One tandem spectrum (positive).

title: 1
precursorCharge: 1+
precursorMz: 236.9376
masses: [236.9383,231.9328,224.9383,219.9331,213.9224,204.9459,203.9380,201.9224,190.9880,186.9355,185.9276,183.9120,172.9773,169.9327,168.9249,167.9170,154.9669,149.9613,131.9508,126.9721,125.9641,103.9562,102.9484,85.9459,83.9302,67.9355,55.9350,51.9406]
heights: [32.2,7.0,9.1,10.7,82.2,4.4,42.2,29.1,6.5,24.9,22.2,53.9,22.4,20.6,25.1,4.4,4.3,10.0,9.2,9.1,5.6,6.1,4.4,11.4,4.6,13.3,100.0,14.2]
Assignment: Reads as inorganic or metal-containing ion. Estimated probability 0.80. tR 1323 s.

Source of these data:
Organism: Arabidopsis thaliana
Instrument: Q Exactive
Time: 0 h after wounding
Setting: ambient light
Genotype: sulfotransferase 2a mutant
Extract: methanol-water (1:1)
Material: leaves
Treatment: wounding
Method: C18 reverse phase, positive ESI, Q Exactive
Data set: Athaliana WT mutant 0-6h positive mode
MassIVE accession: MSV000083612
